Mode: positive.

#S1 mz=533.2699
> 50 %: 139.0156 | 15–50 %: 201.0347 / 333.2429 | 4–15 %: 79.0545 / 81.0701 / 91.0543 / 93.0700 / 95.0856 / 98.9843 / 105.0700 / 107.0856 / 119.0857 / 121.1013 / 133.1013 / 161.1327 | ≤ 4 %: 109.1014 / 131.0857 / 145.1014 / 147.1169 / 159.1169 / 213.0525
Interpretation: Fragments with one fitting formula: 119.0857 C9H11+, 105.0700 C8H9+, 95.0856 C7H11+, 93.0700 C7H9+, 91.0543 C7H7+, 81.0701 C6H9+, 79.0545 C6H7+. Ranked ion formulas (unconfirmed): C26H46O7PS+ (100% of fragment height). Elutes at 9.2 min.

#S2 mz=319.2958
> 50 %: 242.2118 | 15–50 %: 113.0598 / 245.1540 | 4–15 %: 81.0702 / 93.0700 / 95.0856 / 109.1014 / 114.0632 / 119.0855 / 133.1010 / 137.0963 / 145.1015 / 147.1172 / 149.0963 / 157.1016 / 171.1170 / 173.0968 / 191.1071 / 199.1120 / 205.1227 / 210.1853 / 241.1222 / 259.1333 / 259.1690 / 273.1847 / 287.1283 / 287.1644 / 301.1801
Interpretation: Fragments with one fitting formula: 119.0855 C9H11+, 113.0598 C6H9O2+, 109.1014 C8H13+, 95.0856 C7H11+, 93.0700 C7H9+, 81.0702 C6H9+. Elutes at 9.2 min.

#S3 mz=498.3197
> 50 %: 104.1071 [C5H14NO+] / 184.0736 [C5H15NO4P+] | 15–50 %: 86.0966 [C5H12N+] / 89.0599 [C4H9O2+] / 498.3190 [C23H49NO8P+ (precursor)] | 4–15 %: 81.0701 [C6H9+] / 95.0492 [C6H7O+] / 95.0856 [C7H11+] / 97.1013 [C7H13+] / 105.0701 [C8H9+] / 107.0859 [C8H11+] / 109.0649 [C7H9O+] / 109.1013 [C8H13+] / 119.0858 [C9H11+] / 121.0648 [C8H9O+] / 121.1012 [C9H13+] / 123.0807 [C8H11O+] / 125.0000 [C2H6O4P+] / 133.0860 [C6H13O3+] / 133.1012 [C10H13+] / 135.0807 [C9H11O+] / 145.1012 [C11H13+] / 149.0964 [C10H13O+] / 157.1012 [C12H13+] / 161.0961 [C11H13O+] / 173.0961 [C12H13O+] / 283.1759 / 448.2844
Interpretation: A weak lead: LPC 15:0;O, C23H48NO8P, [M+H]+. Elutes at 9.3 min.

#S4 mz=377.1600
> 50 %: 345.1338 [C19H21O6+ (CH4O lost)] | 15–50 %: 225.0919 [C15H13O2+ (C5H12O5 lost)] / 239.1068 [C16H15O2+ (C4H10O5 lost)] / 267.1021 [C17H15O3+ (C3H10O4 lost)] / 285.1123 [C17H17O4+ (C3H8O3 lost)] / 299.1281 [C18H19O4+ (C2H6O3 lost)] | 4–15 %: 93.0700 [C7H9+] / 107.0857 [C8H11+] / 109.0648 [C7H9O+] / 119.0858 [C9H11+] / 121.0647 [C8H9O+] / 137.0598 [C8H9O2+] / 147.0810 [C10H11O+] / 157.1014 [C12H13+] / 183.1171 [C14H15+ (C6H10O7 lost)] / 197.0963 [C14H13O+ (C6H12O6 lost)] / 211.1124 [C15H15O+ (C5H10O6 lost)] / 215.1078 [C14H15O2+ (C6H10O5 lost)] / 227.1075 [C15H15O2+ (C5H10O5 lost)] / 243.1019 [C15H15O3+ (C5H10O4 lost)] / 257.1171 [C16H17O3+ (C4H8O4 lost)] / 271.0969 [C16H15O4+ (C4H10O3 lost)] / 281.1543 [C19H21O2+ (CH4O5 lost)] / 299.1645 [C19H23O3+ (CH2O4 lost)] / 303.1229 [C17H19O5+ (C3H6O2 lost)] / 313.1089 / 345.1700 / 359.1845
Interpretation: Likely formula C20H24O7 ([M+H]+, ion C20H25O7+). Elutes at 9.3 min.

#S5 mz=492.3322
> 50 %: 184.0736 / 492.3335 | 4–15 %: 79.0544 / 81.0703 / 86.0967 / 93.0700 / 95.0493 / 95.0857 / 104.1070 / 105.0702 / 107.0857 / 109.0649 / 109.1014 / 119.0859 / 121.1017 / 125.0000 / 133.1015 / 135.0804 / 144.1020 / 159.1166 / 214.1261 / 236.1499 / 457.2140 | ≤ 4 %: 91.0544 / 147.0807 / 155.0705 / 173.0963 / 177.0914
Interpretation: Ranked ion formulas (unconfirmed): C28H46NO6+ (92% of fragment height). If C28H46NO6+: peaks explained: 236.1499 C10H22NO5+, 159.1166 C12H15+, 144.1020 C7H14NO2+, 135.0804 C9H11O+, 133.1015 C10H13+, 121.1017 C9H13+, 119.0859 C9H11+, 109.1014 C8H13+, 109.0649 C7H9O+, 107.0857 C8H11+, 105.0702 C8H9+, 104.1070 C5H14NO+, 95.0857 C7H11+, 95.0493 C6H7O+, 93.0700 C7H9+, 86.0967 C5H12N+, 81.0703 C6H9+, 79.0544 C6H7+. Elutes at 9.3 min.

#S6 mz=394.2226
> 50 %: 243.1382 [C16H19O2+ (C5H13NO4 lost)] / 303.1595 [C18H23O4+ (C3H9NO2 lost)] / 339.1363 / 341.1341 | 15–50 %: 107.0856 [C8H11+] / 145.1013 [C11H13+] / 151.0756 [C9H11O2+] / 159.1169 [C12H15+] / 173.0968 [C12H13O+] / 219.1021 [C13H15O3+ (C8H17NO3 lost)] / 245.1171 [C15H17O3+ (C6H15NO3 lost)] / 261.1487 [C16H21O3+ (C5H11NO3 lost)] / 271.1700 [C18H23O2+ (C3H9NO4 lost)] / 285.1487 [C18H21O3+ (C3H11NO3 lost)] / 299.1644 [C19H23O3+ (C2H9NO3 lost)] / 313.1800 [C20H25O3+ (CH7NO3 lost)] / 317.1755 [C19H25O4+ (C2H7NO2 lost)] / 327.1595 [C20H23O4+ (CH9NO2 lost)] / 331.1909 [C20H27O4+ (CH5NO2 lost)] / 345.1699 [C20H25O5+ (CH7NO lost)] / 359.1853 [C21H27O5+ (H2O + NH3 lost)] / 377.1128 / 377.1952 [C21H29O6+ (NH3 lost)] / 377.2690 | 4–15 %: 133.1015 [C10H13+] / 175.0755 [C11H11O2+] / 177.0915 [C11H13O2+] / 257.1543 [C17H21O2+ (C4H11NO4 lost)]
Interpretation: Tentative composition C21H32NO6+. Elutes at 9.4 min.

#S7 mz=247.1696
> 50 %: 124.0872 / 247.1696 [C16H23O2+ (precursor)] | 15–50 %: 85.0286 [C4H5O2+ (C12H18 lost)] / 145.1015 [C11H13+ (C5H10O2 lost)] / 159.1170 [C12H15+ (C4H8O2 lost)] / 173.0965 [C12H13O+ (C4H10O lost)] / 187.1119 [C13H15O+ (C3H8O lost)] / 201.1639 [C15H21+ (CH2O2 lost)] / 215.1069 | 4–15 %: 81.0701 [C6H9+ (C10H14O2 lost)] / 93.0700 [C7H9+ (C9H14O2 lost)] / 105.0700 [C8H9+ (C8H14O2 lost)] / 107.0855 [C8H11+ (C8H12O2 lost)] / 119.0859 [C9H11+ (C7H12O2 lost)] / 131.0856 [C10H11+ (C6H12O2 lost)] / 133.1010 [C10H13+ (C6H10O2 lost)] / 147.1171 [C11H15+ (C5H8O2 lost)] / 159.0804 [C11H11O+ (C5H12O lost)] / 161.0961 [C11H13O+ (C5H10O lost)] / 163.1121 [C11H15O+ (C5H8O lost)] / 173.1327 [C13H17+ (C3H6O2 lost)] / 187.1484 [C14H19+ (C2H4O2 lost)] / 191.1073 [C12H15O2+ (C4H8 lost)] / 201.1278 [C14H17O+ (C2H6O lost)] / 205.1223 [C13H17O2+ (C3H6 lost)] / 219.1384 [C14H19O2+ (C2H4 lost)] / 229.1228 / 229.1588 [C16H21O+ (H2O lost)]
Interpretation: The ion is C16H23O2+. Elutes at 9.4 min.

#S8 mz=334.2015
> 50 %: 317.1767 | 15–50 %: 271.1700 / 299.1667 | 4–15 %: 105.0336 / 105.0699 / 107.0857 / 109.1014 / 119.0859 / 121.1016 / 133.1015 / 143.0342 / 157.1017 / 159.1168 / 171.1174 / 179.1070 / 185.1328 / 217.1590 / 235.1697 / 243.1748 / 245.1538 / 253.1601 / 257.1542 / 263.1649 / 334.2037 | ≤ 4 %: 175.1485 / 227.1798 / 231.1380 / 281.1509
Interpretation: Likely formula C19H24O4 ([M+NH4]+, ion C19H28NO4+). Elutes at 9.4 min.

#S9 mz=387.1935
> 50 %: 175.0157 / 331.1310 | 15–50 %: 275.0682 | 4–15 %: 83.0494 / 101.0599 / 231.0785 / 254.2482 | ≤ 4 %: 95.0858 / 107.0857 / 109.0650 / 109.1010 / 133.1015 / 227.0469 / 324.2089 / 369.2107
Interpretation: Likely formula C21H26N2O5 ([M+H]+, ion C21H27N2O5+). Elutes at 9.4 min.

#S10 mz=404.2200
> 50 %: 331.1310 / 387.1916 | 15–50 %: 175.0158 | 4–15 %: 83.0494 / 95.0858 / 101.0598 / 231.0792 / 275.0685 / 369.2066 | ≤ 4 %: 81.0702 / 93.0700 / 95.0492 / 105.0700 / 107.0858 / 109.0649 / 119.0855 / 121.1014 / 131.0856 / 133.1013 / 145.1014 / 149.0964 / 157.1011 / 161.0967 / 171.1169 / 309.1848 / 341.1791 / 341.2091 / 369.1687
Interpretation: Reads as metal adduct ion. Elutes at 9.4 min.

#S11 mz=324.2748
> 50 %: 89.0599 [C4H9O2+] / 307.2485 [C16H35O5+ (NH3 lost)] | 15–50 %: 133.0861 [C6H13O3+ (C10H25NO2 lost)] / 195.1230 [C8H19O5+ (C8H19N lost)] | 4–15 %: 107.0703 [C4H11O3+] / 107.0858 [C8H11+] / 119.0859 [C9H11+] / 121.1014 [C9H13+] / 133.1007 [C10H13+ (C6H25NO5 lost)] / 151.0974 [C6H15O4+ (C10H23NO lost)] / 151.1117 [C10H15O+ (C6H23NO4 lost)] / 153.0912 [C9H13O2+ (C7H25NO3 lost)] / 173.1322 [C13H17+ (C3H21NO5 lost)] / 177.1125 [C8H17O4+ (C8H21NO lost)] / 179.1068 / 201.1279 / 201.1850 / 215.1078 / 228.1386 / 233.1176 / 247.1327 / 247.1696 / 261.1851 / 275.1319 / 289.1435 / 289.1801 / 307.1533 / 307.1904
Interpretation: [M+NH4]+ of C16H34O5; best candidate, uncertain: CCCCCCCCOCCOCCOCCOCCO. Class: Organooxygen compounds. Elutes at 9.5 min.
Structure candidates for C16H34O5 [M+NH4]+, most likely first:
- CCCCCCCCOCCOCCOCCOCCO 65%
- none of these 35%

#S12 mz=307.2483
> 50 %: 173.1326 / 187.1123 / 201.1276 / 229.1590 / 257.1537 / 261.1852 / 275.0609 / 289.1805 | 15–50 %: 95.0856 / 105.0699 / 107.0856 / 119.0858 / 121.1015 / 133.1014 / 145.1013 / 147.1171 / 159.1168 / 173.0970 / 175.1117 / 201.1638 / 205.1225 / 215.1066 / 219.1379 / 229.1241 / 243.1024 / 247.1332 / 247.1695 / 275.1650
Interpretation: The ion is C16H35O5+. This scan alone may not settle the call. Much of the strong signal is not assigned to this ion. Elutes at 9.5 min.

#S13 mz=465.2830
> 50 %: 465.2805 [C24H42NaO7+ (precursor)] | 15–50 %: 81.0701 [C6H9+] / 91.0543 [C7H7+] / 93.0701 [C7H9+] / 95.0493 [C6H7O+] / 95.0858 [C7H11+] / 97.0650 [C6H9O+] / 105.0699 [C8H9+] / 107.0857 [C8H11+] / 109.0649 [C7H9O+] / 109.1011 [C8H13+] / 119.0855 [C9H11+] / 121.0648 [C8H9O+] / 121.1014 [C9H13+] / 123.0807 [C8H11O+] / 125.0961 [C8H13O+] / 133.1013 [C10H13+] / 135.0808 [C9H11O+] / 145.1013 [C11H13+] / 147.0804 [C10H11O+] / 149.0961 [C10H13O+] / 151.1119 [C10H15O+] / 157.1013 [C12H13+] / 159.1170 [C12H15+] / 165.0915 [C10H13O2+] / 173.0964 [C12H13O+] / 175.1119 [C12H15O+] / 447.2696
Interpretation: Likely formula C24H42O7 ([M+Na]+, ion C24H42NaO7+). This scan alone may not settle the call. Elutes at 9.5 min.

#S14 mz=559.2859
> 50 %: 139.0157 [C3H8O4P+] | 15–50 %: 201.0347 / 359.2589 [C23H35O3+] | 4–15 %: 79.0546 [C6H7+] / 81.0700 [C6H9+] / 91.0543 [C7H7+] / 93.0701 [C7H9+] / 95.0856 [C7H11+] / 98.9844 [H4O4P+] / 105.0698 [C8H9+] / 107.0857 [C8H11+] / 117.0700 [C9H9+] / 119.0856 [C9H11+] / 121.1012 [C9H13+] / 131.0858 [C10H11+] / 133.1012 [C10H13+] / 145.1015 [C11H13+] | ≤ 4 %: 95.0495 / 97.0649 / 123.0804 / 129.0551 / 129.0701 / 135.0806 / 143.0856 / 147.1171 / 159.1170 / 171.1172 / 213.0529
Interpretation: Tentative composition C28H48O7PS+. Elutes at 9.5 min.

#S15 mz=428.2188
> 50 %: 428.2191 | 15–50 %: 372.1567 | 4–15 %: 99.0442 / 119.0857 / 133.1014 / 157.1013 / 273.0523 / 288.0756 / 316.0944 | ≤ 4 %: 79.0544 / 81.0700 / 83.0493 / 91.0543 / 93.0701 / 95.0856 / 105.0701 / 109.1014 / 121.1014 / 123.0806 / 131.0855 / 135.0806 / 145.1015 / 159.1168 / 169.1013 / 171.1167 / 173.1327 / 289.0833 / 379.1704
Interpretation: Reads as metal adduct ion. Elutes at 9.6 min.

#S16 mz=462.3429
> 50 %: 104.1071 [C5H14NO+] / 462.3430 [C24H48NO7+ (precursor)] | 15–50 %: 132.1021 [C6H14NO2+] | 4–15 %: 81.0700 [C6H9+] / 93.0702 [C7H9+] / 95.0492 [C6H7O+] / 95.0858 [C7H11+] / 97.0648 [C6H9O+] / 105.0699 [C8H9+] / 107.0857 [C8H11+] / 109.0651 [C7H9O+] / 109.1013 [C8H13+] / 111.0805 [C7H11O+] / 119.0857 [C9H11+] / 121.1012 [C9H13+] / 123.0807 [C8H11O+] / 133.1013 [C10H13+] / 135.0808 [C9H11O+] / 145.1016 [C11H13+] / 147.0800 [C10H11O+] / 147.1166 [C11H15+] / 149.0963 [C10H13O+] / 157.1013 [C12H13+] / 159.0807 [C11H11O+] / 159.1172 [C12H15+] / 161.0963 [C11H13O+] / 189.0927 / 427.2542
Interpretation: [M+H]+ of C24H47NO7; a weak lead is LDGCC 14:0, CCCCCCCCCCCCCC(=O)OCC(O)COC(OCC[N+](C)(C)C)C(=O)[O-] or something close to it. This scan alone may not settle the call. Elutes at 9.6 min.
Structure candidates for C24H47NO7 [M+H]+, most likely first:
- LDGCC 14:0, CCCCCCCCCCCCCC(=O)OCC(O)COC(OCC[N+](C)(C)C)C(=O)[O-] 59%
- none of these 41%

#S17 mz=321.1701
> 50 %: 109.1013 [C8H13+] / 119.0857 [C9H11+] / 133.1012 [C10H13+ (C8H12O5 lost)] / 145.1014 [C11H13+ (C7H12O5 lost)] / 159.1171 [C12H15+ (C6H10O5 lost)] / 173.0962 [C12H13O+ (C6H12O4 lost)] / 229.1227 [C15H17O2+ (C3H8O3 lost)] / 271.1697 / 285.1853 / 303.1591 [C18H23O4+ (H2O lost)] / 303.1955 / 321.1696 [C18H25O5+ (precursor)] | 15–50 %: 81.0701 [C6H9+] / 93.0701 [C7H9+] / 95.0856 [C7H11+] / 107.0857 [C8H11+] / 121.1012 [C9H13+] / 135.0805 [C9H11O+ (C9H14O4 lost)] / 147.1173 [C11H15+ (C7H10O5 lost)] / 149.0966 [C10H13O+ (C8H12O4 lost)] / 187.1118 [C13H15O+ (C5H10O4 lost)] / 191.1068 [C12H15O2+ (C6H10O3 lost)] / 201.1274 [C14H17O+ (C4H8O4 lost)] / 229.1589 [C16H21O+ (C2H4O4 lost)] / 243.1381 [C16H19O2+ (C2H6O3 lost)] / 261.1488 [C16H21O3+ (C2H4O2 lost)] / 289.1434 [C17H21O4+ (CH4O lost)] / 289.1795
Interpretation: The ion is C18H25O5+. Elutes at 9.6 min.

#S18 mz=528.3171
> 50 %: 131.0856 [C10H11+] / 145.1013 [C11H13+] / 173.1326 [C13H17+] / 215.1797 [C16H23+] / 239.1796 [C18H23+] / 257.1902 [C18H25O+] | 15–50 %: 79.0545 [C6H7+] / 81.0701 [C6H9+] / 91.0543 [C7H7+] / 93.0700 [C7H9+] / 95.0856 [C7H11+] / 105.0700 [C8H9+] / 107.0856 [C8H11+] / 117.0700 [C9H9+] / 119.0857 [C9H11+] / 121.1012 [C9H13+] / 133.1013 [C10H13+] / 135.1169 [C10H15+] / 147.1170 [C11H15+] / 157.1014 [C12H13+] / 159.1170 [C12H15+] / 161.1327 [C12H17+] / 169.1012 [C13H13+] / 175.1483 [C13H19+] / 183.1169 [C14H15+] / 197.1326 [C15H17+] / 213.1639 [C16H21+] / 229.1953 [C17H25+]
Interpretation: Tentative composition C27H46NO9+. Elutes at 9.6 min.

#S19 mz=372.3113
> 50 %: 85.0286 [C4H5O2+] / 372.3109 [C21H42NO4+ (precursor)] | 15–50 %: 269.2672 | 4–15 %: 81.0701 [C6H9+] / 95.0859 [C7H11+] / 99.0444 [C5H7O2+] / 107.0855 [C8H11+] / 109.0652 [C7H9O+] / 109.1012 [C8H13+] / 119.0854 [C9H11+] / 121.1011 [C9H13+] / 123.0803 [C8H11O+] / 133.1012 [C10H13+] / 135.0804 [C9H11O+] / 145.1012 [C11H13+] / 147.1166 [C11H15+] / 157.1011 [C12H13+] / 161.0966 [C11H13O+] / 171.1178 [C13H15+] / 199.1119 / 203.1060 / 245.1545 / 273.1493 / 305.1754 / 313.2366 [C18H33O4+ (C3H9N lost)] / 323.1855 / 337.1793 / 355.1932
Interpretation: Tentative composition C21H42NO4+. Elutes at 9.6 min.

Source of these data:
Source given for the study: Ocean Environmental Samples
MS platform: Q Exactive
Study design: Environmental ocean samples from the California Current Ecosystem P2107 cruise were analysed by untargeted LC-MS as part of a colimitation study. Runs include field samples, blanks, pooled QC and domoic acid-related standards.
Sample: method: Q Exactive
Title: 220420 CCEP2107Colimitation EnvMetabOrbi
